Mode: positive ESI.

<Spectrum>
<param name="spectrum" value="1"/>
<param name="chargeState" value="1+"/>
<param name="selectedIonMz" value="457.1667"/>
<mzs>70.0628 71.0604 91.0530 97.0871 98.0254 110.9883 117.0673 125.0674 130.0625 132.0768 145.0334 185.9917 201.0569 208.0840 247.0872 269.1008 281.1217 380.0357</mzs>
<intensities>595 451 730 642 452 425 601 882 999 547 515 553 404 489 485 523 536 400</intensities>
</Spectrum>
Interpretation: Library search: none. Formula: undetermined. Low-mass fragments fit 71.0604 C3H7N2+. Observed at 1.6 min.

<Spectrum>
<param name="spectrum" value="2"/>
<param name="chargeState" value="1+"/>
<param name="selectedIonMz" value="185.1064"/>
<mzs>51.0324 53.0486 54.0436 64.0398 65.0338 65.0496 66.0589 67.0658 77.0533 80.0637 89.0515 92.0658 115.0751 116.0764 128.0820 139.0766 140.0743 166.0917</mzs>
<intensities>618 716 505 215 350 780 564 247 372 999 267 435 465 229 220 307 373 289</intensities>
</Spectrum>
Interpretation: Composition C12H13N2+; not identified further. A better scan would help confirm this. Much of the strong signal is not assigned to this ion. Observed at 1.8 min.

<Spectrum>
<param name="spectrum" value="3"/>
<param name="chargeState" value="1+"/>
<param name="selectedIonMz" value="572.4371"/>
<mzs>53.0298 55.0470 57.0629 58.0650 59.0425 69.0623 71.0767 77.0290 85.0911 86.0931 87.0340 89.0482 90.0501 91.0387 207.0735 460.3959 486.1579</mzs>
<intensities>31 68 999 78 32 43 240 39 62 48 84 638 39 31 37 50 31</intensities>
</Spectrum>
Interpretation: Composition C28H62NO10+; not identified further. A better scan would help confirm this. Much of the strong signal is not assigned to this ion. Observed at 2.3 min.

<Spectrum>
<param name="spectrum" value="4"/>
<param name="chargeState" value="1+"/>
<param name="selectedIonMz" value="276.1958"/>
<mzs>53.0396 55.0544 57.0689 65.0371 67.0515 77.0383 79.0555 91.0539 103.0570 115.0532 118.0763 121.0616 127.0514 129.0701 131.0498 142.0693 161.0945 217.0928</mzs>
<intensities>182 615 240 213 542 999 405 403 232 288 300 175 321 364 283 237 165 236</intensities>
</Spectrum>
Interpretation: Best ion formula, uncertain: C17H26NO2+. Confidence 0.63. Observed at 2.3 min.
Assigned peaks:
- 53.0396 C4H5+
- 55.0544 C4H7+
- 57.0689 C4H9+
- 65.0371 C5H5+
- 77.0383 C6H5+ (C11H21NO2 lost)
- 79.0555 C6H7+ (C11H19NO2 lost)
- 91.0539 C7H7+ (C10H19NO2 lost)
- 115.0532 C9H7+ (C8H19NO2 lost)
- 129.0701 C10H9+ (C7H17NO2 lost)
- 131.0498 C9H7O+ (C8H19NO lost)
- 161.0945 C11H13O+ (C6H13NO lost)

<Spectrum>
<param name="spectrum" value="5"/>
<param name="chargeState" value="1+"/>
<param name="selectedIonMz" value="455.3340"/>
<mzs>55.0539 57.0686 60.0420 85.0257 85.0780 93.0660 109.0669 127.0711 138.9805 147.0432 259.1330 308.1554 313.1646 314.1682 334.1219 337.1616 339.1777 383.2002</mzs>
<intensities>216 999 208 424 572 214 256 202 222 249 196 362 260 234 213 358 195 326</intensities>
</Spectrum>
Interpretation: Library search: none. Formula: undetermined. Low-mass fragments fit 57.0686 C4H9+, 55.0539 C4H7+. Observed at 2.8 min.

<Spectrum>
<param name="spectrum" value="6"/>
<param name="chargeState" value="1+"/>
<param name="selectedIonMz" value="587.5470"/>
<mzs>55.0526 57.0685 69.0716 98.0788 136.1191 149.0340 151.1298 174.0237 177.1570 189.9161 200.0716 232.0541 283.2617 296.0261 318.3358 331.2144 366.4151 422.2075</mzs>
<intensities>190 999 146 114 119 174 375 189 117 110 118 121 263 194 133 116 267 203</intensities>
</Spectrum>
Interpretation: Composition C36H72N2NaO2+; not identified further. This ion alone may not settle the call. Observed at 3.5 min.

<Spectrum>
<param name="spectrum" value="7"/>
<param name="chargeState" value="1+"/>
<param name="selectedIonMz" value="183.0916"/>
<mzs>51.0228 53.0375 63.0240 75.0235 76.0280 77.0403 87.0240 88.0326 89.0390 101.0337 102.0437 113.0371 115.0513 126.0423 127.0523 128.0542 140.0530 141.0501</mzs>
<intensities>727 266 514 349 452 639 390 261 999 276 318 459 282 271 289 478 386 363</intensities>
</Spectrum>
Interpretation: Composition C12H11N2+; not identified further. A better scan would help confirm this. Much of the strong signal is not assigned to this ion. Observed at 1.7 min.

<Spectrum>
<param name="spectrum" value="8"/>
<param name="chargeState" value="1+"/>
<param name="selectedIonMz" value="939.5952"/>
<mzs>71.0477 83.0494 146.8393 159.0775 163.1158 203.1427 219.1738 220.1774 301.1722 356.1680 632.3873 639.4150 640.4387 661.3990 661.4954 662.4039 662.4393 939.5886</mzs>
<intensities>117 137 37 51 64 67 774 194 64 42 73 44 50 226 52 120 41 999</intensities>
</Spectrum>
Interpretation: [M+Na]+ of C56H84O10; best candidate, uncertain: CC(C)(C)c1cc(CCC(=O)OCC(CO)(COC(=O)CCc2cc(C(C)(C)C)c(O)c(C(C)(C)C)c2)COC(=O)CCc2cc(C(C)(C)C)c(O)c(C(C)(C)C)c2)cc(C(C)(C)C)c1O. A better scan would help confirm this. Confidence 0.62. Observed at 3.1 min.
Assigned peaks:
- 71.0477 C4H7O+
- 83.0494 C5H7O+
- 159.0775 C9H12NaO+
- 203.1427 C14H19O+
- 219.1738 C15H23O+
- 639.4150 C37H60NaO7+
- 939.5886 C56H84NaO10+ precursor
Chance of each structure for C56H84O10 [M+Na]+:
- CC(C)(C)c1cc(CCC(=O)OCC(CO)(COC(=O)CCc2cc(C(C)(C)C)c(O)c(C(C)(C)C)c2)COC(=O)CCc2cc(C(C)(C)C)c(O)c(C(C)(C)C)c2)cc(C(C)(C)C)c1O 0.62
- something else 0.38

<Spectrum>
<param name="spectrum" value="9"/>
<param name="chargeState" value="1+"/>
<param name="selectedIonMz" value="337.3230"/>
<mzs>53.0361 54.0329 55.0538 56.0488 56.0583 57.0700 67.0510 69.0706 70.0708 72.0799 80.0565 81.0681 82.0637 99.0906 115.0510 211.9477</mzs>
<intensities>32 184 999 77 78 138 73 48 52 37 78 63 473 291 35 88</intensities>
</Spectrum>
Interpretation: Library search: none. Ranked ion formulas (unconfirmed): C21H41N2O+ 0.25. Low-mass fragments fit 99.0906 C5H11N2+, 57.0700 C4H9+, 56.0488 C3H6N+, 55.0538 C4H7+, 54.0329 C3H4N+. Observed at 2.8 min.

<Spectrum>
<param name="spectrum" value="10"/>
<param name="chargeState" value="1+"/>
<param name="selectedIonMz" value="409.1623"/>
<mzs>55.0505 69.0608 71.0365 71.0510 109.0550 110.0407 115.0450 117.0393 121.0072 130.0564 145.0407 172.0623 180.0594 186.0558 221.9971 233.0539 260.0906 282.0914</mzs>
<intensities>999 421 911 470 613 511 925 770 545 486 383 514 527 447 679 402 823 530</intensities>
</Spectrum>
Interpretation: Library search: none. Formula: undetermined. Observed at 1.9 min.

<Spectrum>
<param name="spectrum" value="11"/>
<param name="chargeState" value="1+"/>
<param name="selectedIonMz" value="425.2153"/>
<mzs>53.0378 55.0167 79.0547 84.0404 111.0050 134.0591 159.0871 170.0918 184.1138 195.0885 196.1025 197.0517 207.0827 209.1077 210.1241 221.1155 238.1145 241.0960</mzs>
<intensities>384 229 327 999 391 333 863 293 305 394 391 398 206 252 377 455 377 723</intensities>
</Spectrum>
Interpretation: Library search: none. Formula: undetermined. Low-mass fragments fit 79.0547 C6H7+, 55.0167 C3H3O+. Observed at 2.6 min.

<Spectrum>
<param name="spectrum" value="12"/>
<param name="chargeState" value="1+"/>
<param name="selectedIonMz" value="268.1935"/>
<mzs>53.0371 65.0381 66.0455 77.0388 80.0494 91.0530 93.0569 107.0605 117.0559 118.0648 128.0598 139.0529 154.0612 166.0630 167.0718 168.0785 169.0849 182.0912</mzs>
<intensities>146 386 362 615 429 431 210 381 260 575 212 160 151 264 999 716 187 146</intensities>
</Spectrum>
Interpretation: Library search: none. Formula: undetermined. Low-mass fragments fit 77.0388 C6H5+. Observed at 1.8 min.

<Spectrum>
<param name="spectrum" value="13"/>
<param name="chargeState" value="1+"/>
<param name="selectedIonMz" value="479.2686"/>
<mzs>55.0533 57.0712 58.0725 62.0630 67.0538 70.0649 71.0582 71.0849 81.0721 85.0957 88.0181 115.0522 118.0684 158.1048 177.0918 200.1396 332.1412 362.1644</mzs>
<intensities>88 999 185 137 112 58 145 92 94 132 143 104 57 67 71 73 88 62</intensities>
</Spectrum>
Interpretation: Best ion formula, uncertain: C28H41NaO3P+. This ion alone may not settle the call. Confidence 0.78. Observed at 3.0 min.
Assigned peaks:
- 55.0533 C4H7+
- 57.0712 C4H9+
- 67.0538 C5H7+
- 71.0849 C5H11+

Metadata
Sample origin: Antarctic bacteria
MS platform: Agilent QTOF
Run details: treatment: sodium nitroprusside (SNP); medium: M2
Data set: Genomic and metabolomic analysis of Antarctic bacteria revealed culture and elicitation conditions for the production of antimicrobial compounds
